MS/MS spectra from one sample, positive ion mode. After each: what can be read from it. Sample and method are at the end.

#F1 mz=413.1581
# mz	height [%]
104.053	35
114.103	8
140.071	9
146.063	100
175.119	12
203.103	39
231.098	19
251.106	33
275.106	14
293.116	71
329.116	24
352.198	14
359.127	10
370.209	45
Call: Mass differences fit 3 H2O to 359.127, C6H10O5 to 251.106. Fragments with one fitting formula: 140.071 C7H10NO2+, 114.103 C5H12N3+. No formula scored well. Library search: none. RT = 0.8 min

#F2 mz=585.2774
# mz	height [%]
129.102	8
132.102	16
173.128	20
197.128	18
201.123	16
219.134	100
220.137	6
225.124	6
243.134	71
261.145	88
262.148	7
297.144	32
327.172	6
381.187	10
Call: Fragments with one fitting formula: 173.128 C8H17N2O2+, 132.102 C6H14NO2+. No formula scored well. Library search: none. RT = 1.1 min

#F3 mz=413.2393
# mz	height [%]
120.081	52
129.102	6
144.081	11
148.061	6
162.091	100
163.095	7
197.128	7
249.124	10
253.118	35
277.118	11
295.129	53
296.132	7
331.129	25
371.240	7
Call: Likely formula C19H32N4O6 ([M+H]+, ion C19H33N4O6+). Class: Polypeptides. This scan alone may not settle the call. RT = 1.5 min.
Candidates for C19H32N4O6 [M+H]+, with the chance of each: CC(C)C(NC(=O)C(NC(=O)C1CCCN1C(=O)C1CCCN1)C(C)O)C(=O)O (in silico) (0.18); something else (0.82)
Peak assignments: m/z 144.081 C10H10N+; m/z 148.061 C5H10NO4+; m/z 162.091 C10H12NO+; m/z 197.128 C10H17N2O2+; m/z 249.124 C13H17N2O3+ (loss of C6H16N2O3); m/z 253.118 C12H17N2O4+ (loss of C7H16N2O2); m/z 295.129 C14H19N2O5+ (loss of C5H14N2O)

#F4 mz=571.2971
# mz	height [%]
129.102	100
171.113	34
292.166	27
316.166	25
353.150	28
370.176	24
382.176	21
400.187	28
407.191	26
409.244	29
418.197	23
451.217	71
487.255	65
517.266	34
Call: Ion formula probably C26H43N4O10+. RT = 1.5 min.
Peak assignments: m/z 171.113 C8H15N2O2+; m/z 292.166 C15H22N3O3+; m/z 316.166 C17H22N3O3+; m/z 400.187 C23H28O6+•; m/z 407.191 C18H31O10+ (loss of C8H12N4); m/z 409.244 C20H33N4O5+ (loss of C6H10O5); m/z 451.217 C18H33N3O10+•; m/z 517.266 C26H37N4O7+ (loss of 3 H2O)

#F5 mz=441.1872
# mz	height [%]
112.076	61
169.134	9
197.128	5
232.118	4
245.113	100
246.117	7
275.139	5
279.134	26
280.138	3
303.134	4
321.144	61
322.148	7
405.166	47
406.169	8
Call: Ion formula probably C20H29N2O9+. RT = 1.7 min.
Peak assignments: m/z 112.076 C6H10NO+; m/z 169.134 C9H17N2O+; m/z 197.128 C10H17N2O2+; m/z 232.118 C10H18NO5+; m/z 245.113 C10H17N2O5+ (loss of C10H12O4); m/z 275.139 C15H19N2O3+ (loss of C5H10O6); m/z 279.134 C14H19N2O4+ (loss of C6H10O5); m/z 321.144 C16H21N2O5+ (loss of C4H8O4); m/z 405.166 C20H25N2O7+ (loss of 2 H2O)

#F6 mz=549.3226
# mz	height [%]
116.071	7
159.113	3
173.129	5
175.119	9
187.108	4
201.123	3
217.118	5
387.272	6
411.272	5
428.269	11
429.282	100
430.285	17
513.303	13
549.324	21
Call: Mass differences fit 2 H2O to 513.303. Fragments with one fitting formula: 116.071 C5H10NO2+. No formula scored well. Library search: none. RT = 1.9 min

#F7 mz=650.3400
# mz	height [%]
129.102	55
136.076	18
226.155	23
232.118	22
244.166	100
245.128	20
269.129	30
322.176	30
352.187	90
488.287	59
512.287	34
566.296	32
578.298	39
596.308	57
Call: Mass differences fit 3 H2O to 596.308, C6H10O5 to 488.287. Fragments with one fitting formula: 136.076 C8H10NO+. Possible markers: 136.076 (tyrosine immonium). No formula scored well. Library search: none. RT = 2.6 min

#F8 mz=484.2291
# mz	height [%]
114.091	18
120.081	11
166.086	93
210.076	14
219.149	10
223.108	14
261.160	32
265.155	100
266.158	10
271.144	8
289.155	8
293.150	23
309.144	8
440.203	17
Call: Likely formula C22H33N3O9 ([M+H]+, ion C22H34N3O9+). This scan alone may not settle the call. RT = 2.7 min.
Candidates for C22H33N3O9 [M+H]+, with the chance of each: CC(C)C(NC1OC(CO)C(O)C(O)C1O)C(=O)NC(Cc1ccccc1)C(=O)NCC(=O)O (in silico) (0.11); something else (0.89)
Peak assignments: m/z 114.091 C6H12NO+; m/z 166.086 C9H12NO2+; m/z 210.076 C10H12NO4+; m/z 219.149 C13H19N2O+; m/z 223.108 C11H15N2O3+; m/z 261.160 C15H21N2O2+; m/z 265.155 C14H21N2O3+; m/z 271.144 C16H19N2O2+; m/z 289.155 C16H21N2O3+ (loss of C6H13NO6); m/z 293.150 C15H21N2O4+ (loss of C7H13NO5); m/z 309.144 C15H21N2O5+ (loss of C7H13NO4); m/z 440.203 C20H30N3O8+ (loss of C2H4O)

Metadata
Source: Methylibium sp. CF468
Instrument: Q Exactive
Medium: R2A
Extract: methanol-water (1:1)
Material: culture supernatant
Strain: Methylibium sp. CF468
Method: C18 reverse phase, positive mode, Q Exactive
Title: Populus trees 153 microbial isolates
Keywords: Populus tree, Plant-microbiome
